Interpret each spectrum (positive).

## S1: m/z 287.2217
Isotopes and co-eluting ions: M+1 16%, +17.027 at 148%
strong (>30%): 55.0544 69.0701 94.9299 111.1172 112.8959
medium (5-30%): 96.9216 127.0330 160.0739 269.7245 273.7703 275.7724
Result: [M+H]+ of C16H30O4, probably 2,2,4-Trimethyl-1,3-pentadienol diisobutyrate, CC(C)C(=O)OCC(C)(C)C(OC(=O)C(C)C)C(C)C. Much of the strong signal is not assigned to this ion. RT 17.4 min. CE 35.

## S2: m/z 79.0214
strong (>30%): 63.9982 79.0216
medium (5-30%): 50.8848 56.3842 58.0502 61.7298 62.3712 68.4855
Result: Ion formula probably C2H7OS+. RT 17.4 min. CE 35.

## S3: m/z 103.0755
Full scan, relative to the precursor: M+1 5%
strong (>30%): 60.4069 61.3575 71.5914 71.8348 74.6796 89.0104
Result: The ion is C5H11O2+. A better scan would help confirm this. Much of the strong signal is not assigned to this ion. RT 17.5 min. CE 35.

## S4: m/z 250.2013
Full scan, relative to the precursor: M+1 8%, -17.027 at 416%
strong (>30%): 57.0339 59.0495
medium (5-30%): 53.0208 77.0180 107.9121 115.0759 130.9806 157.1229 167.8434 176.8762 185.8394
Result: Ion formula probably C12H28NO4+. RT 17.4 min. CE 35.
Assigned peaks: 157.1229 = C9H17O2+ (C3H11NO2 lost); 115.0759 = C6H11O2+ (C6H17NO2 lost); 59.0495 = C3H7O+ (C9H21NO3 lost); 57.0339 = C3H5O+ (C9H23NO3 lost)
Ranked candidates for C12H24O4 [M+NH4]+: C=CCOCC(C)OCC(C)OCC(C)O (0.31); 2-[2-(2-prop-2-enoxypropoxy)propoxy]propan-1-ol, C=CCOC(C)COC(C)COC(C)CO (0.05); not listed (0.64)

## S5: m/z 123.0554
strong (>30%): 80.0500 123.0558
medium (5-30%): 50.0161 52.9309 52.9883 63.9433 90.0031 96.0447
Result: Tentatively Nicotinamide, NC(=O)c1cccnc1 (C6H6N2O, [M+H]+). RT 17.4 min. CE 35.
Assigned peaks: 123.0558 = C6H7N2O+ (precursor); 96.0447 = C5H6NO+ (HCN lost); 80.0500 = C5H6N+ (HNCO lost); 50.0161 = C4H2+•
Ranked candidates for C6H6N2O [M+H]+: Nicotinamide, NC(=O)c1cccnc1 (0.61); Isonicotinamide, NC(=O)c1ccncc1 (0.26); 4H-pyrrolo[1,2-e][1,2,5]oxadiazine, C1=NOc2cccn2C1 (0.04); not listed (0.09)

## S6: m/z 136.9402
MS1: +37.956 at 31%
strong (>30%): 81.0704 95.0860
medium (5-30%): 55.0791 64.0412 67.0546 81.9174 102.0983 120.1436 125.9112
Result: No formula scored well. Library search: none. RT 17.5 min. CE 35.

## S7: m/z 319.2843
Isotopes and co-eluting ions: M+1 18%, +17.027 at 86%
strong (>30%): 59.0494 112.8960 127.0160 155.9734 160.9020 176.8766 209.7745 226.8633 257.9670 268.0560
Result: Ion formula probably C18H39O4+. This ion alone may not settle the call. Much of the strong signal is not assigned to this ion. RT 17.4 min. CE 35.

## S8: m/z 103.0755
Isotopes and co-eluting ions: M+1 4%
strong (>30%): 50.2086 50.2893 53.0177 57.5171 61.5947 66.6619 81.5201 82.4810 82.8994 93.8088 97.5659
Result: Ion formula probably C5H11O2+. A better scan would help confirm this. Much of the strong signal is not assigned to this ion. RT 17.4 min. CE 35.

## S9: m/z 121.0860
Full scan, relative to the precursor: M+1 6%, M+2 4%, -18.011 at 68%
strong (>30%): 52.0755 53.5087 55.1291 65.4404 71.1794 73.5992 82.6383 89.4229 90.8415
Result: The ion is C5H13O3+. A better scan would help confirm this. Much of the strong signal is not assigned to this ion. RT 17.4 min. CE 35.

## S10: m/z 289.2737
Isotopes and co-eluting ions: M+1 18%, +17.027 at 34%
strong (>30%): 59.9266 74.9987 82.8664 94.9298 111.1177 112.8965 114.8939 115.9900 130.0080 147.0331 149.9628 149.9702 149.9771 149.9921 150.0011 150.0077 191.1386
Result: Ion formula probably C17H37O3+. A better scan would help confirm this. Much of the strong signal is not assigned to this ion. RT 17.5 min. CE 35.

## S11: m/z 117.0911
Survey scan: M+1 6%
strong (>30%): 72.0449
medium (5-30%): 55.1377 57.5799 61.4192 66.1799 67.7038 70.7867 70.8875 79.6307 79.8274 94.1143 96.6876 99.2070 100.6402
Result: Ion C6H13O2+, likely [M+H]+ of C6H12O2; structure open. Much of the strong signal is not assigned to this ion. RT 17.5 min. CE 35.

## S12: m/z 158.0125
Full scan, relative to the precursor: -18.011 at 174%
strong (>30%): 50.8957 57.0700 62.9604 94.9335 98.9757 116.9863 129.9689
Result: Reads as inorganic or metal-containing ion. RT 17.3 min. CE 35.

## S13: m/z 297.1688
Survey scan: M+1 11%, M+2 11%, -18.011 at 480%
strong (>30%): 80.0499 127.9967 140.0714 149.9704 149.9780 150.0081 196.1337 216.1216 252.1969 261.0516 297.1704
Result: The ion is C12H26KN4O2+. This ion alone may not settle the call. RT 17.4 min. CE 35.

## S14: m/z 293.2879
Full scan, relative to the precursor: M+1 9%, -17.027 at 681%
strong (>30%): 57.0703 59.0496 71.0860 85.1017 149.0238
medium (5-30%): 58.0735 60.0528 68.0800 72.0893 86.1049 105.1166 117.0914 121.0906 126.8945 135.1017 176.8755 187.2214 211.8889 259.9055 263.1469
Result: Ion C16H38NO3+, likely [M+NH4]+ of C16H34O3; structure open. What was isolated is the M+1 isotope of that ion. RT 17.5 min. CE 35.

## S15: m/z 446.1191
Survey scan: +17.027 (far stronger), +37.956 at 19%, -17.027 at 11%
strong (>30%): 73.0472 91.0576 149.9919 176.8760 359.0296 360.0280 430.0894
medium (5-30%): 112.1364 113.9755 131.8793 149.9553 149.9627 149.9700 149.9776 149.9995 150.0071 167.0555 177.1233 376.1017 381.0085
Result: Reads as siloxane background ion. A better scan would help confirm this. RT 17.4 min. CE 35.

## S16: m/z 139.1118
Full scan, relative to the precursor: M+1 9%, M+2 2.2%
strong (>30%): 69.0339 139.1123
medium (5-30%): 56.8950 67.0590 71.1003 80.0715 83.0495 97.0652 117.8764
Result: [M+H]+ of C9H14O; a weak lead is Isophorone, CC1=CC(=O)CC(C)(C)C1 or something close to it. RT 17.4 min. CE 35.
Assigned peaks: 139.1123 = C9H15O+ (precursor); 97.0652 = C6H9O+ (C3H6 lost); 83.0495 = C5H7O+ (C4H8 lost); 69.0339 = C4H5O+ (C5H10 lost)
Ranked candidates for C9H14O [M+H]+: Isophorone, CC1=CC(=O)CC(C)(C)C1 (0.31); 2-pentylfuran, CCCCCc1ccco1 (0.14); nona-1,3-dien-1-one, CCCCCC=CC=C=O (0.03); not listed (0.52)

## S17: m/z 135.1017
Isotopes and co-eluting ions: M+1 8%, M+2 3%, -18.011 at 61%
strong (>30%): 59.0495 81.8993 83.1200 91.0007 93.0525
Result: Ion C6H15O3+, likely [M+H]+ of C6H14O3; structure open. Much of the strong signal is not assigned to this ion. RT 17.4 min. CE 35.

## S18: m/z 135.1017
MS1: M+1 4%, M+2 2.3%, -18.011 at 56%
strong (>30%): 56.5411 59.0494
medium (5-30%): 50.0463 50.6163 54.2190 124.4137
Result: The ion is C6H15O3+. A better scan would help confirm this. Much of the strong signal is not assigned to this ion. RT 17.3 min. CE 35.

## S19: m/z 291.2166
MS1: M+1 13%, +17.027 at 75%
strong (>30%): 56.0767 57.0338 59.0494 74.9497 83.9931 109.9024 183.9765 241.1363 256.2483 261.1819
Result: Ion formula probably C15H31O5+. Much of the strong signal is not assigned to this ion. RT 17.3 min. CE 35.

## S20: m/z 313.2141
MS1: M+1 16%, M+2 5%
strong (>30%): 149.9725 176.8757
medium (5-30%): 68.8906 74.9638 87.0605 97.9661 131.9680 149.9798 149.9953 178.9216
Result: The ion is C16H34KO3+. This ion alone may not settle the call. Much of the strong signal is not assigned to this ion. RT 17.3 min. CE 35.

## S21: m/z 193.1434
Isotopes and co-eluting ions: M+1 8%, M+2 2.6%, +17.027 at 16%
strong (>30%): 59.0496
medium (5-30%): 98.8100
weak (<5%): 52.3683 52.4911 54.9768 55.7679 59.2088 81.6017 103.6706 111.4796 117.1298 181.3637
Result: Ion C9H21O4+, likely [M+H]+ of C9H20O4; structure open. RT 17.4 min. CE 35.
Assigned peaks: 59.0496 = C3H7O+ (C6H14O3 lost)

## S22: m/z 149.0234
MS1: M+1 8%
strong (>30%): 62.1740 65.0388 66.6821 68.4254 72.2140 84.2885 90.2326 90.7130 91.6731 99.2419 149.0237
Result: The ion is C8H5O3+. A better scan would help confirm this. Much of the strong signal is not assigned to this ion. RT 17.4 min. CE 35.

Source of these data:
Species: Vibrio cholerae
Mass spectrometer: Thermo Fusion Orbitrap
Study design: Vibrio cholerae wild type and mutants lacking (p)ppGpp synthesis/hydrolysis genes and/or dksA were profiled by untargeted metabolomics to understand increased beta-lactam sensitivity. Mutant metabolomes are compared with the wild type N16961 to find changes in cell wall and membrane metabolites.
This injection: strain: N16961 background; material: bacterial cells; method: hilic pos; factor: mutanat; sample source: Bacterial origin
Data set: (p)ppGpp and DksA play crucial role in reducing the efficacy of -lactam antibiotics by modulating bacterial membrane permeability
